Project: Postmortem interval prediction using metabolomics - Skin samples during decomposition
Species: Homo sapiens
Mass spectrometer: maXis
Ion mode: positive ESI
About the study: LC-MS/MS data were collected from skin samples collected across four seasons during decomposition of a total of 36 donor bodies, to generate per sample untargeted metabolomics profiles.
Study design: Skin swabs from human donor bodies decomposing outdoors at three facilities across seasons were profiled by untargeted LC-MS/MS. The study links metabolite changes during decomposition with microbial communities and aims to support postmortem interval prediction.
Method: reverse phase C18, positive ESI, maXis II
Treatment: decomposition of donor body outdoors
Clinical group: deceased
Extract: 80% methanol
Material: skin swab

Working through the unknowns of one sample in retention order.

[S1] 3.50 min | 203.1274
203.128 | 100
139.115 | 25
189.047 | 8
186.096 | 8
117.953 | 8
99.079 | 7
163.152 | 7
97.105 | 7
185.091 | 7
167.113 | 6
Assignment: Composition C10H19O4+; not identified further. A better scan would help confirm this.

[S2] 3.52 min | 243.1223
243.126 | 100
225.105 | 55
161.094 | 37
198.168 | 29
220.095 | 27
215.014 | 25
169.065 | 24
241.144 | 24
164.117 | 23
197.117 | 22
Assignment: Tentative composition C12H19O5+. A better scan would help confirm this. Much of the strong signal is not assigned to this ion.

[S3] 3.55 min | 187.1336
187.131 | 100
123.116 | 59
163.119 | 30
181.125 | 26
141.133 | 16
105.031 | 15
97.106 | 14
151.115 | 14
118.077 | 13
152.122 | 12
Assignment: Composition C10H19O3+; not identified further. A better scan would help confirm this.

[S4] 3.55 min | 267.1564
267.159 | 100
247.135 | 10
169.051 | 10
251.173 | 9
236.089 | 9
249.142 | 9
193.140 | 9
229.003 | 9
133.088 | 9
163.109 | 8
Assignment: Tentative composition C15H23O4+. A better scan would help confirm this.

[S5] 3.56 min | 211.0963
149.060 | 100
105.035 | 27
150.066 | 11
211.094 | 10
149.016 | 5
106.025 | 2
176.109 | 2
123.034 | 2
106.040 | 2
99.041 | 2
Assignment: Likely 2-(2-Hydroxyethoxy)ethyl benzoate, O=C(OCCOCCO)c1ccccc1 (C11H14O4, [M+H]+). A better scan would help confirm this. Confidence 0.74.
Fragment ions: 149.060 C9H9O2+ (*CCOC(=O)c1ccccc1) | 211.094 precursor
Chance of each structure for C11H14O4 [M+H]+: 2-(2-Hydroxyethoxy)ethyl benzoate, O=C(OCCOCCO)c1ccccc1: 74% | other: 26%

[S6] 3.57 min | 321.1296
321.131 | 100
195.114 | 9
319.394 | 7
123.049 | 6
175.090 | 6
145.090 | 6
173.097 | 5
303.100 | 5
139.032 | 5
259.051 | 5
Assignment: No formula scored well. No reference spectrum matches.

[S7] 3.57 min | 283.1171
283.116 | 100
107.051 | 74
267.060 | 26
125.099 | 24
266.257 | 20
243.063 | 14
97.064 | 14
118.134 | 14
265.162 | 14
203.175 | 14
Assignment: Tentative composition C12H20NaO6+. Another ion of the same compound would help confirm this. Much of the strong signal is not assigned to this ion.

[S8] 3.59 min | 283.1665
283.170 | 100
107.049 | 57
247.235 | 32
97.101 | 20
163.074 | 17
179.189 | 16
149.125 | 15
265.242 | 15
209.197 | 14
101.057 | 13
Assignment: Tentative composition C19H23O2+. A better scan would help confirm this.

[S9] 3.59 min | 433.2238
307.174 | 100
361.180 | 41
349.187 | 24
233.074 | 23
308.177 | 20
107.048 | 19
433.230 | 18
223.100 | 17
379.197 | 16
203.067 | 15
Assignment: C24H33O7+; most likely C24H32O7 as [M+H]+. No structure assigned. A better scan would help confirm this. Confidence 0.90.
Fragment ions: 107.048 C7H7O+ | 307.174 C14H27O7+ | 361.180 C24H25O3+ (loss of H8O4)

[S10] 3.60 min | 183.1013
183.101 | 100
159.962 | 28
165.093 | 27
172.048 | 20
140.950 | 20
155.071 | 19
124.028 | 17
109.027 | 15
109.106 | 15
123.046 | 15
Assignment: Tentative composition C10H15O3+. A better scan would help confirm this.

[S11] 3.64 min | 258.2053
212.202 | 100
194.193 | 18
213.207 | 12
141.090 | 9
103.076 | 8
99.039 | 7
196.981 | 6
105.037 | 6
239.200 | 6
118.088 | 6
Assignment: Tentative composition C14H28NO3+. Confidence 0.68.
Fragment ions: 103.076 C5H11O2+ | 118.088 C5H12NO2+ | 141.090 C8H13O2+ | 212.202 C13H26NO+ (loss of CH2O2)
Chance of each structure for C14H27NO3 [M+H]+: 4-hydroxy-1-nonylpyrrolidine-2-carboxylic acid, CCCCCCCCCN1CC(O)CC1C(=O)O: 17% | other: 83%

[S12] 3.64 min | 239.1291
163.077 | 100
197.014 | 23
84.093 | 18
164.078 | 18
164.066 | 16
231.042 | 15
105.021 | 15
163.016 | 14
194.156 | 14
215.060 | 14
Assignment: Composition C13H19O4+; not identified further. A better scan would help confirm this. Much of the strong signal is not assigned to this ion.

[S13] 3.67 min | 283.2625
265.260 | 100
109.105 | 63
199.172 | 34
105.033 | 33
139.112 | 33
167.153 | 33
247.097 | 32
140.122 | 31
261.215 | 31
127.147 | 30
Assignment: Tentative composition C18H35O2+. Much of the strong signal is not assigned to this ion.

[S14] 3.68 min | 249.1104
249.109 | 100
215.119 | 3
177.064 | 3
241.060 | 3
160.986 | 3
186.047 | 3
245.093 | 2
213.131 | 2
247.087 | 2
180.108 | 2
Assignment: Tentative composition C12H18NaO4+. Another ion of the same compound would help confirm this.

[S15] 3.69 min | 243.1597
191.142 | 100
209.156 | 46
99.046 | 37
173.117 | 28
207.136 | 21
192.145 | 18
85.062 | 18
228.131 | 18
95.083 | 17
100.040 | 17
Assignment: Tentative composition C13H23O4+. A better scan would help confirm this. Much of the strong signal is not assigned to this ion.

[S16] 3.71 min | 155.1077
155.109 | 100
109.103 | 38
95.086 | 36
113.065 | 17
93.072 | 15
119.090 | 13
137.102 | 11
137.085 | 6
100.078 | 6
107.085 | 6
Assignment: Mass differences fit CH2O2 to 109.103, C2H4O2 to 95.086. By mass alone: 109.103 C8H13+, 95.086 C7H11+. No formula scored well. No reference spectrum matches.

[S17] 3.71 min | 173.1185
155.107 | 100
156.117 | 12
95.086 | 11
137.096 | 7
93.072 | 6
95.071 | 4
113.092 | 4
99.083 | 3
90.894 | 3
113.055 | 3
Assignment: C9H17O3+; most likely C9H16O3 as [M+H]+. No structure assigned. A better scan would help confirm this. Confidence 0.83.
Fragment ions: 95.086 C7H11+ (loss of C2H6O3) | 137.096 C9H13O+ (loss of 2 H2O) | 155.107 C9H15O2+ (loss of H2O)
Chance of each structure for C9H16O3 [M+H]+: Hexacyclonate, O=C(O)CC1(CO)CCCCC1: 20% | 6-(2-hydroxybutyl)oxan-2-one, CCC(O)CC1CCCC(=O)O1: 7% | FA 9:1+1O, O=CCCCCCCCC(=O)O: 7% | 8-oxo-nonanoic acid, CC(=O)CCCCCCC(=O)O: 6% | other: 60%

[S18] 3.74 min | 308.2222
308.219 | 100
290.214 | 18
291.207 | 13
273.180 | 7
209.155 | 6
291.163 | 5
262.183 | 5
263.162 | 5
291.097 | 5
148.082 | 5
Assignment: Tentative composition C18H30NO3+. A better scan would help confirm this.

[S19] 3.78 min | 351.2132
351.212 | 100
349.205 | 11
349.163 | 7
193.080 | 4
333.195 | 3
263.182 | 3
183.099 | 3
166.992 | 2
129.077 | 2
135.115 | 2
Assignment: Tentative composition C18H32NaO5+. A better scan would help confirm this.

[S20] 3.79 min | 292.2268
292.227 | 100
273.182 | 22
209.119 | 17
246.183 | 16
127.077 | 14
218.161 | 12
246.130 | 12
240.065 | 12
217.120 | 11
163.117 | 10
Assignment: Tentative composition C18H30NO2+.

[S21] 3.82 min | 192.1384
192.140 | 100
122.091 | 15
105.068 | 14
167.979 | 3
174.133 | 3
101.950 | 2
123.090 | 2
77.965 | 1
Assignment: Composition C12H18NO+; not identified further. A better scan would help confirm this.

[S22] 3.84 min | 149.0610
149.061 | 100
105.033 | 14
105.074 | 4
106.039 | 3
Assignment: C9H9O2+; most likely C9H8O2 as [M+H]+. No structure assigned. A better scan would help confirm this. Confidence 0.87.
Fragment ions: 105.033 C7H5O+ (loss of C2H4O) | 149.061 precursor
Chance of each structure for C9H8O2 [M+H]+: Cinnamic acid, O=C(O)C=Cc1ccccc1: 26% | Vinyl benzoate, C=COC(=O)c1ccccc1: 6% | other: 68%

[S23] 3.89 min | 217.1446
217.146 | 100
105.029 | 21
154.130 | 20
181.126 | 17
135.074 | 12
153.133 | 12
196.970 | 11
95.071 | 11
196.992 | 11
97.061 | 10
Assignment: Composition C11H21O4+; not identified further. A better scan would help confirm this.

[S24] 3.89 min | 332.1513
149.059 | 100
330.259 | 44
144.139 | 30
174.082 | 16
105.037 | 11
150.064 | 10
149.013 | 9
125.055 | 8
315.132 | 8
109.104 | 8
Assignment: Tentative composition C18H22NO5+. A better scan would help confirm this.

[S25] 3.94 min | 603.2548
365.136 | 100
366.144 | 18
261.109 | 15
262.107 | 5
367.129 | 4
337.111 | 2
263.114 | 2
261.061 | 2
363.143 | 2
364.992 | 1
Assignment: Tentative formulas, best first: C28H44O12P+ (100% of fragment height). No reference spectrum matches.

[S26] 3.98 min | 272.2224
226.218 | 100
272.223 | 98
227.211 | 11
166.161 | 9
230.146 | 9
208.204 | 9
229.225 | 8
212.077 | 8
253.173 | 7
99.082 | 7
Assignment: Tentatively 1-decyl-4-hydroxypyrrolidine-2-carboxylic acid, CCCCCCCCCCN1CC(O)CC1C(=O)O or a related isomer (C15H29NO3, [M+H]+). Confidence 0.57.
Fragment ions: 208.204 C14H26N+ (loss of CH2O2 + H2O) | 226.218 C14H28NO+ (loss of CH2O2) | 272.223 precursor
Chance of each structure for C15H29NO3 [M+H]+: 1-decyl-4-hydroxypyrrolidine-2-carboxylic acid, CCCCCCCCCCN1CC(O)CC1C(=O)O: 57% | other: 43%

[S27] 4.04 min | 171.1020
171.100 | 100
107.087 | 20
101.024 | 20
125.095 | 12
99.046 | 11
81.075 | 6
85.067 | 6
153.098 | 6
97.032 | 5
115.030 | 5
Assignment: Tentative composition C9H15O3+.

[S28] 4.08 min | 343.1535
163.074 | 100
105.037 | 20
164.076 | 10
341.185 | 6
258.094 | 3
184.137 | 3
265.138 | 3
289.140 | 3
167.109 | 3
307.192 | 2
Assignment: Tentatively Di(propylene glycol) dibenzoate, CC(COCC(C)OC(=O)c1ccccc1)OC(=O)c1ccccc1 or a related isomer (C20H22O5, [M+H]+). A better scan would help confirm this. Confidence 0.70.
Fragment ions: 163.074 C10H11O2+
Chance of each structure for C20H22O5 [M+H]+: Di(propylene glycol) dibenzoate, CC(COCC(C)OC(=O)c1ccccc1)OC(=O)c1ccccc1: 47% | 2-(2-benzoyloxypropoxy)propyl benzoate, CC(COC(=O)c1ccccc1)OCC(C)OC(=O)c1ccccc1: 7% | 3-(3-benzoyloxypropoxy)propyl benzoate, O=C(OCCCOCCCOC(=O)c1ccccc1)c1ccccc1: 5% | other: 41%

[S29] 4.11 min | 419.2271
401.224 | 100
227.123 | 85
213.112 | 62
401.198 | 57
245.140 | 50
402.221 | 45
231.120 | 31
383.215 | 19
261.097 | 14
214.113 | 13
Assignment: Composition C20H35O9+; not identified further. A better scan would help confirm this. Much of the strong signal is not assigned to this ion.

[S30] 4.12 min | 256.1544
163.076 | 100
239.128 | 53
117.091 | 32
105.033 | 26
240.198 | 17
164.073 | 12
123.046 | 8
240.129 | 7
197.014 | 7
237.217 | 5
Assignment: C13H22NO4+; most likely C13H18O4 as [M+NH4]+. No structure assigned. A better scan would help confirm this. Confidence 0.90.
Fragment ions: 105.033 C7H5O+ | 117.091 C6H13O2+ | 163.076 C10H11O2+ (loss of C3H11NO2) | 239.128 C13H19O4+ (loss of NH3)

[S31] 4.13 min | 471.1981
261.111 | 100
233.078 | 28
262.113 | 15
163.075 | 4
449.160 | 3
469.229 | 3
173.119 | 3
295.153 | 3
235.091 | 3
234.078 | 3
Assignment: C24H32NaO8+; most likely C24H32O8 as [M+Na]+. No structure assigned. Confidence 0.79.

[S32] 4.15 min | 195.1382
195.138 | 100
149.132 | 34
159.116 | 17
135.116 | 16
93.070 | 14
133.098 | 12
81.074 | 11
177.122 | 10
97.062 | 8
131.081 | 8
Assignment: Composition C12H19O2+; not identified further. A better scan would help confirm this.

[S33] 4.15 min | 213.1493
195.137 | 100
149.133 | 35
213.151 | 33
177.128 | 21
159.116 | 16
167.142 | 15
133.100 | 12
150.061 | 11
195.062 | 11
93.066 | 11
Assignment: C12H21O3+; most likely C12H20O3 as [M+H]+. No structure assigned. Confidence 0.78.
Fragment ions: 133.100 C10H13+ (loss of C2H8O3) | 149.133 C11H17+ (loss of CH2O2 + H2O) | 159.116 C12H15+ (loss of 3 H2O) | 167.142 C11H19O+ (loss of CH2O2) | 177.128 C12H17O+ (loss of 2 H2O) | 195.137 C12H19O2+ (loss of H2O)
Chance of each structure: Dodecanedioic acid, O=C(O)CCCCCCCCCCC(=O)O as [M+H-H2O]+: 17% | oxacyclotridecane-2,9-dione, O=C1CCCCCCC(=O)OCCCC1 as [M+H]+: 5% | other: 78%

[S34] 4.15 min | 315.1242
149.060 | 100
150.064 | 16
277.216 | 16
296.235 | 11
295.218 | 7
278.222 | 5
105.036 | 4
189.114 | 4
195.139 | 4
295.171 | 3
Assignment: C18H19O5+; most likely C18H18O5 as [M+H]+. No structure assigned. A better scan would help confirm this. Confidence 0.81.
Fragment ions: 149.060 C9H9O2+
Chance of each structure for C18H18O5 [M+H]+: Diethylene glycol dibenzoate, O=C(OCCOCCOC(=O)c1ccccc1)c1ccccc1: 33% | other: 67%
